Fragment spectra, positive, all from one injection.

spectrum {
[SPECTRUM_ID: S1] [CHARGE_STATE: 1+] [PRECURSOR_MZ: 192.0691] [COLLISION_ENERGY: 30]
m_z 56.050, rel 27, id C3H6N+
m_z 61.011, rel 29, id C2H5S+
m_z 69.070, rel 12, id C5H9+
m_z 72.081, rel 12, id C4H10N+
m_z 98.060, rel 40, id C5H8NO+
m_z 102.997, rel 17
m_z 104.053, rel 94, id C4H10NS+
m_z 105.070, rel 20
m_z 120.081, rel 11
m_z 121.008, rel 100
m_z 132.044, rel 45
m_z 133.032, rel 25, id C5H9O2S+
m_z 139.018, rel 42
m_z 144.066, rel 92, id C6H10NO3+
m_z 146.063, rel 33, id C6H12NOS+
m_z 146.096, rel 22
m_z 147.023, rel 12
m_z 148.972, rel 16
m_z 150.059, rel 53, id C5H12NO2S+
m_z 174.055, rel 27
m_z 174.077, rel 28
m_z 192.066, rel 77
}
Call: Composition C7H14NO3S+; not identified further. Class: Carboxylic acids and derivatives. (p = 0.99). Elutes at 0.8 min.

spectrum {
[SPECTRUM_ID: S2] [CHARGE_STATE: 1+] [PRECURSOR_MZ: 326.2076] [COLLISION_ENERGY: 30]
m_z 70.065, rel 58, id C4H8N+
m_z 86.096, rel 15, id C5H12N+
m_z 98.060, rel 4, id C5H8NO+
m_z 116.071, rel 12, id C5H10NO2+
m_z 183.149, rel 26, id C10H19N2O+
m_z 211.144, rel 34, id C11H19N2O2+
m_z 213.124, rel 100, id C10H17N2O3+
m_z 214.127, rel 6
m_z 326.208, rel 16, id C16H28N3O4+ precursor
}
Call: [M+H]+ of C16H27N3O4; a weak lead is Ile-Pro-Pro, CCC(C)C(N)C(=O)N1CCCC1C(=O)N1CCCC1C(=O)O or something close to it. Class: Polypeptides. (p = 0.56). Elutes at 0.8 min.
Chance of each structure for C16H27N3O4 [M+H]+: Ile-Pro-Pro, CCC(C)C(N)C(=O)N1CCCC1C(=O)N1CCCC1C(=O)O (0.56); Leu-Pro-Pro, CC(C)CC(N)C(=O)N1CCCC1C(=O)N1CCCC1C(=O)O (0.13); not listed (0.31)

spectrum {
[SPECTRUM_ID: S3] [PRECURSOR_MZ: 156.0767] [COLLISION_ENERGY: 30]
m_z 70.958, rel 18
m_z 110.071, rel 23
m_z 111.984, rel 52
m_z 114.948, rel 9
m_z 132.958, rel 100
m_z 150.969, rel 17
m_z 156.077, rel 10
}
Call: Reads as inorganic or metal-containing ion. A better scan would help confirm this. (p = 0.78) The spectrum may be mixed. Elutes at 0.9 min.

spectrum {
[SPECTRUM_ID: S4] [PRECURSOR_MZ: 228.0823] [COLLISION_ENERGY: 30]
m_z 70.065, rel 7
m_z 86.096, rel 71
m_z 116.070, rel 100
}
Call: [M+Na]+ of C11H12N2O2; a weak lead is Tryptophan, NC(Cc1c[nH]c2ccccc12)C(=O)O or something close to it. What was isolated is the M+1 isotope of that ion. (p = 0.56). Elutes at 0.9 min.

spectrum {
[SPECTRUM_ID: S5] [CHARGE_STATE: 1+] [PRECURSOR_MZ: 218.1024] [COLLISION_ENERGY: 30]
m_z 72.081, rel 100, id C4H10N+ valine immonium
m_z 98.975, rel 9
m_z 100.039, rel 11, id C4H6NO2+
m_z 101.023, rel 33, id C4H5O3+
m_z 116.986, rel 4
m_z 118.086, rel 24, id C5H12NO2+
m_z 154.086, rel 44, id C8H12NO2+
m_z 172.097, rel 39, id C8H14NO3+
m_z 200.092, rel 24, id C9H14NO4+
m_z 218.102, rel 6, id C9H16NO5+ precursor
}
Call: [M+H]+ of C9H15NO5, probably 2-(3-carboxypropanoylamino)-3-methylbutanoic acid, CC(C)C(NC(=O)CCC(=O)O)C(=O)O. Class: Carboxylic acids and derivatives. (p = 0.72). Elutes at 0.8 min.
Chance of each structure for C9H15NO5 [M+H]+: 2-(3-carboxypropanoylamino)-3-methylbutanoic acid, CC(C)C(NC(=O)CCC(=O)O)C(=O)O (0.72); not listed (0.28)

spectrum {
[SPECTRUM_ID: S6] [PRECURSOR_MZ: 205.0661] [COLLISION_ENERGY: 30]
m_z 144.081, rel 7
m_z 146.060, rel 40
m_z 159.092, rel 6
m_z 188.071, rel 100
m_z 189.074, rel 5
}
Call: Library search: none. Formula: undetermined. Low-mass fragments fit 159.092 C10H11N2+, 144.081 C10H10N+. The spectrum may be mixed. Elutes at 1.0 min.

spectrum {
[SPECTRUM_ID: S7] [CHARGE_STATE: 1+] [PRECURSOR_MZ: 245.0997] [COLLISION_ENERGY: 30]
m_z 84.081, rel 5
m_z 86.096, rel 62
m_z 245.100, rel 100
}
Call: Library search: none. Formula: undetermined. Low-mass fragments fit 86.096 C5H12N+, 84.081 C5H10N+. Elutes at 0.8 min.

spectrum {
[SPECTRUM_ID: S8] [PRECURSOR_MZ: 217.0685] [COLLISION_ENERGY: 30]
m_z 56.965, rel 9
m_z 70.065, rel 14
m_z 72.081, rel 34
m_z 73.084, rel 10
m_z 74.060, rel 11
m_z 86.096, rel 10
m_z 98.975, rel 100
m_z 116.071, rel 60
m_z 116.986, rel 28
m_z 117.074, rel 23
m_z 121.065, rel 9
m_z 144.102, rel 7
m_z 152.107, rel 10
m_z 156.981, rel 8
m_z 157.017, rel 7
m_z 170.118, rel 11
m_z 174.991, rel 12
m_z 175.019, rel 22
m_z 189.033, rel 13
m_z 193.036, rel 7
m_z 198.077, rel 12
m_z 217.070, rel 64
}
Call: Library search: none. Formula: undetermined. Low-mass fragments fit 74.060 C3H8NO+, 70.065 C4H8N+. The spectrum may be mixed. Elutes at 0.8 min.

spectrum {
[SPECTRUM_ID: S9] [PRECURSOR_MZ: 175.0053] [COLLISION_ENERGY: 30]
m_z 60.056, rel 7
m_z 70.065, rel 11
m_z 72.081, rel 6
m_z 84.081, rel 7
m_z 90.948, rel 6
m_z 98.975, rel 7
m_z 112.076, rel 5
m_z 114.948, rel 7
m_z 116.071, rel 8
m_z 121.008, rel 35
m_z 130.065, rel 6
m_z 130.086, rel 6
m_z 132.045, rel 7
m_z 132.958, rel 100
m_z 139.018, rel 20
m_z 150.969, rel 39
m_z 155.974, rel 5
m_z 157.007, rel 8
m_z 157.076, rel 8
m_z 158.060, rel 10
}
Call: Reads as inorganic or metal-containing ion. (p = 0.80) The spectrum may be mixed. Elutes at 1.0 min.

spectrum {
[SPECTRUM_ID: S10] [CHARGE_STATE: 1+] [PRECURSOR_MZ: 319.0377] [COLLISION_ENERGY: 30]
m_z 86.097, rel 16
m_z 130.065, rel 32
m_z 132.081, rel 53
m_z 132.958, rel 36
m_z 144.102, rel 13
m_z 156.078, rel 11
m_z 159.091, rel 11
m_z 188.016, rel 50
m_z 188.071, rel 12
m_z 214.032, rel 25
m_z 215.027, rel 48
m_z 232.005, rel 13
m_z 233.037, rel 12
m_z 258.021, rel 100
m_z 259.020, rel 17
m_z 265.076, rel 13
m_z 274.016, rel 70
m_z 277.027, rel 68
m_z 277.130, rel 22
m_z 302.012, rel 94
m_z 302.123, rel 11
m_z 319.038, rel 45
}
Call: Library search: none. Tentative formulas, best first: C14H11N2O5S+, score 0.56. The first would be C14H10N2O5S as [M+H]+. If C14H11N2O5S+: peaks explained: 302.012 C14H8NO5S+, 277.027 C12H9N2O4S+, 274.016 C13H8NO4S+, 258.021 C13H8NO3S+, 233.037 C11H9N2O2S+, 215.027 C11H7N2OS+, 214.032 C12H8NOS+, 188.071 C11H10NO2+, 188.016 C10H6NOS+, 132.958 C3HO4S+, 130.065 C9H8N+. Neutral losses: NH3 to 302.012, C2H2O to 277.027, CH3NO to 274.016, C3H2O3 to 233.037. Elutes at 0.9 min.

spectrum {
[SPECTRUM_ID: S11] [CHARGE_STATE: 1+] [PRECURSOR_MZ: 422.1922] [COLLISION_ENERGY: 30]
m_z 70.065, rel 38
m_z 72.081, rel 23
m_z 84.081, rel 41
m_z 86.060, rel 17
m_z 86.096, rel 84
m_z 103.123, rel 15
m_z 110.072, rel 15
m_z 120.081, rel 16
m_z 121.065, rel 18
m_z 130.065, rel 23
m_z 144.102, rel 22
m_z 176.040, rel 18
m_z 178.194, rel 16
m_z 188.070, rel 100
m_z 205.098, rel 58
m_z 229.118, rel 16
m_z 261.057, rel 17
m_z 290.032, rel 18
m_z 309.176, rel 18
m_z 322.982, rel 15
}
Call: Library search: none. Formula: undetermined. Low-mass fragments fit 144.102 C7H14NO2+, 130.065 C9H8N+, 121.065 C8H9O+, 120.081 C8H10N+, 110.072 C5H8N3+, 103.123 C5H15N2+, 86.096 C5H12N+, 86.060 C4H8NO+, 84.081 C5H10N+, 72.081 C4H10N+, 70.065 C4H8N+. Elutes at 0.9 min.

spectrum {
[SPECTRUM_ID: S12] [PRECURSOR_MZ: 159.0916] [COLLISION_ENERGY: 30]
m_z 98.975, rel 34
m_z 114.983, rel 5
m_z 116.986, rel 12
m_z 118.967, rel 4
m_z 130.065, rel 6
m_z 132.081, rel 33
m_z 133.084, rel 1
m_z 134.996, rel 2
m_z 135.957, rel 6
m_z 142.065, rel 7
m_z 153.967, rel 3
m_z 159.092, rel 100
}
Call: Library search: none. Formula: undetermined. Neutral losses: HCN to 132.081. Low-mass fragments fit 142.065 C10H8N+, 132.081 C9H10N+, 130.065 C9H8N+. The spectrum may be mixed. Elutes at 0.9 min.

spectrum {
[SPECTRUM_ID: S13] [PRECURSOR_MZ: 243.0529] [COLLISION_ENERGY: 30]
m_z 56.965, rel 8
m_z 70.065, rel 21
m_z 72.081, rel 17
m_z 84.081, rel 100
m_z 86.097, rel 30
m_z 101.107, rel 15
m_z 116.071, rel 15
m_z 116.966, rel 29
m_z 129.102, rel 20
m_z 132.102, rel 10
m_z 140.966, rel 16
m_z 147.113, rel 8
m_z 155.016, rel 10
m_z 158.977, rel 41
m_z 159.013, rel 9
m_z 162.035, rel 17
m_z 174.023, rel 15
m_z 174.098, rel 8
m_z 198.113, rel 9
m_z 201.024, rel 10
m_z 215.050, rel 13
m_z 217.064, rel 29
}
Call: Composition C11H12KN2O2+; not identified further. This ion alone may not settle the call. Elutes at 0.9 min.

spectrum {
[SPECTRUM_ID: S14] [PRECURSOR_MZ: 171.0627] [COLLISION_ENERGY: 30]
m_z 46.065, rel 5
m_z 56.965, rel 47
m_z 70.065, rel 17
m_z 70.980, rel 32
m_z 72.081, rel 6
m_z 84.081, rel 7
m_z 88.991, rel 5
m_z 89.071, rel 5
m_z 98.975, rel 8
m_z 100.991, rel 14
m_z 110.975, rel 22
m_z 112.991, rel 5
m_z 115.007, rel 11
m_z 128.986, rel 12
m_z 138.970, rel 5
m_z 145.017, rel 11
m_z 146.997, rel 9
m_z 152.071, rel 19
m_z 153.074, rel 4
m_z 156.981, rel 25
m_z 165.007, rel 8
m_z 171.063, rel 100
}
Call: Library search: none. Formula: undetermined. Low-mass fragments fit 89.071 C3H9N2O+. Elutes at 0.8 min.

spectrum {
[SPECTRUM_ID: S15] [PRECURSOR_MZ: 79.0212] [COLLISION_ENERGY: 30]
m_z 42.034, rel 1
m_z 49.499, rel 1
m_z 56.965, rel 2
m_z 58.505, rel 2
m_z 61.011, rel 5, id C2H5S+
m_z 62.018, rel 1
m_z 63.998, rel 7
m_z 67.510, rel 1
m_z 70.013, rel 3
m_z 79.021, rel 100, id C2H7OS+ precursor
}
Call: [M+H]+ of C2H6OS, probably Dimethyl sulfoxide, C[S+](C)[O-]. Class: Sulfoxides. (p = 0.85). Elutes at 0.8 min.
Chance of each structure for C2H6OS [M+H]+: Dimethyl sulfoxide, C[S+](C)[O-] (0.85); 2-Mercaptoethanol, OCCS (0.10); not listed (0.05)

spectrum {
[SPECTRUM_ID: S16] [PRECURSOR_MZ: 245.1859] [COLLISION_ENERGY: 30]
m_z 84.081, rel 6, id C5H10N+
m_z 86.096, rel 100, id C5H12N+
m_z 245.186, rel 6, id C12H25N2O3+ precursor
}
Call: [M+H]+ of C12H24N2O3; a weak lead is H-Leu-Ile-OH, CCC(C)C(NC(=O)C(N)CC(C)C)C(=O)O or something close to it. Class: Carboxylic acids and derivatives. (p = 0.52) The spectrum may be mixed. Elutes at 0.8 min.
Chance of each structure for C12H24N2O3 [M+H]+: Isoleucylisoleucine, CCC(C)C(N)C(=O)NC(C(=O)O)C(C)CC (0.06); Leucylleucine, CC(C)CC(N)C(=O)NC(CC(C)C)C(=O)O (0.05); H-Leu-Ile-OH, CCC(C)C(NC(=O)C(N)CC(C)C)C(=O)O (0.05); H-Ile-Leu-OH, CCC(C)C(N)C(=O)NC(CC(C)C)C(=O)O (0.04); not listed (0.80)

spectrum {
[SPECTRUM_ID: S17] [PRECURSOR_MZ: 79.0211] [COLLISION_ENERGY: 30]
m_z 42.034, rel 1
m_z 56.965, rel 2
m_z 58.505, rel 2
m_z 61.011, rel 4, id C2H5S+
m_z 62.019, rel 1
m_z 63.998, rel 7
m_z 67.510, rel 2
m_z 70.013, rel 3
m_z 79.021, rel 100, id C2H7OS+ precursor
}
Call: [M+H]+ of C2H6OS, probably Dimethyl sulfoxide, C[S+](C)[O-]. Class: Sulfoxides. (p = 0.85). Elutes at 0.9 min.
Chance of each structure for C2H6OS [M+H]+: Dimethyl sulfoxide, C[S+](C)[O-] (0.85); 2-Mercaptoethanol, OCCS (0.10); not listed (0.05)

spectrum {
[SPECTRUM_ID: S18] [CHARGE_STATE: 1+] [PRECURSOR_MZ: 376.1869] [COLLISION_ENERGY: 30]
m_z 70.065, rel 93, id C4H8N+
m_z 116.071, rel 17, id C5H10NO2+
m_z 136.076, rel 44, id C8H10NO+
m_z 213.123, rel 100, id C10H17N2O3+
m_z 214.127, rel 6
m_z 233.129, rel 43, id C13H17N2O2+
m_z 234.132, rel 4
m_z 261.123, rel 42, id C14H17N2O3+
m_z 262.126, rel 4
m_z 376.188, rel 18, id C19H26N3O5+ precursor
}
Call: [M+H]+ of C19H25N3O5; probably Tyr-Pro-Pro, NC(Cc1ccc(O)cc1)C(=O)N1CCCC1C(=O)N1CCCC1C(=O)O or a near isomer. (p = 0.75). Elutes at 0.8 min.
Chance of each structure for C19H25N3O5 [M+H]+: Tyr-Pro-Pro, NC(Cc1ccc(O)cc1)C(=O)N1CCCC1C(=O)N1CCCC1C(=O)O (0.75); not listed (0.25)

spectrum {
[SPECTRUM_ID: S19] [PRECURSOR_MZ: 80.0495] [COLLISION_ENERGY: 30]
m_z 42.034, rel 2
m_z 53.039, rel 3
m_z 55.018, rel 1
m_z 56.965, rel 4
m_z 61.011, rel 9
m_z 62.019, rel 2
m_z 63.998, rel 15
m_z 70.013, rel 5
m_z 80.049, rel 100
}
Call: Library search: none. Formula: undetermined. Neutral losses: HCN to 53.039. Low-mass fragments fit 53.039 C4H5+. Elutes at 0.8 min.

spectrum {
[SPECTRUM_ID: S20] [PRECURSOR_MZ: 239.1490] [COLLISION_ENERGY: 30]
m_z 89.060, rel 100, id C4H9O2+
m_z 133.086, rel 40, id C6H13O3+
m_z 137.046, rel 8
m_z 140.068, rel 9
m_z 141.016, rel 24
m_z 213.034, rel 7
m_z 239.150, rel 8, id C10H23O6+ precursor
}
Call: [M+H]+ of C10H22O6; a weak lead is pentaethylene glycol, OCCOCCOCCOCCOCCO or something close to it. Class: Organooxygen compounds. (p = 0.56). Elutes at 0.8 min.
Chance of each structure for C10H22O6 [M+H]+: pentaethylene glycol, OCCOCCOCCOCCOCCO (0.45); not listed (0.55)

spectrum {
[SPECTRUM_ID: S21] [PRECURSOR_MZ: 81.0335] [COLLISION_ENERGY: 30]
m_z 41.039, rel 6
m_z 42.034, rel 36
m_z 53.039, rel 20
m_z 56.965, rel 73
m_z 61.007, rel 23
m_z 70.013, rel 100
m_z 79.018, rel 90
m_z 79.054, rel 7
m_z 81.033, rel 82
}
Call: Ion C5H5O+, likely [M+H]+ of C5H4O; structure open. The spectrum may be mixed. Elutes at 0.8 min.

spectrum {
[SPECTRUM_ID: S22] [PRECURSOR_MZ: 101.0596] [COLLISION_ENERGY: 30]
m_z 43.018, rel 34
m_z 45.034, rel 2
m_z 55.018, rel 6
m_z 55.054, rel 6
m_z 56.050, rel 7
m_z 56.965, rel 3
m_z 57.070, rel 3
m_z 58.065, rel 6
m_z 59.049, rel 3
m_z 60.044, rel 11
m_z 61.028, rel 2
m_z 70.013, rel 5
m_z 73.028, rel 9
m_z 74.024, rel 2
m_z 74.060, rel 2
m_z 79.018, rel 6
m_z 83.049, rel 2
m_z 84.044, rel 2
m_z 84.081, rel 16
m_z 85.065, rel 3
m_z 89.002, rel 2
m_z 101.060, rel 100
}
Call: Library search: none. Formula: undetermined. Neutral losses: C2H4 to 73.028, CH2O2 to 55.054, C2H6O to 55.018. Low-mass fragments fit 85.065 C5H9O+, 83.049 C5H7O+, 73.028 C3H5O2+, 61.028 C2H5O2+, 60.044 C2H6NO+, 59.049 C3H7O+, 57.070 C4H9+, 56.050 C3H6N+, 55.054 C4H7+, 55.018 C3H3O+, 45.034 C2H5O+, 43.018 C2H3O+. Elutes at 0.8 min.

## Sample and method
Sample origin: Medicago sativa (alfalfa silage)
Acquired on: Thermo Orbitrap Exploris 120
Sample: material: alfalfa silage; treatment: no inoculation (water spray control); method: positive mode; chromatography: Reversed phase; Phenomenex Kinetex HILIC (50 x 2.1 mm, 2.6 μm); factor: No inoculation
Project: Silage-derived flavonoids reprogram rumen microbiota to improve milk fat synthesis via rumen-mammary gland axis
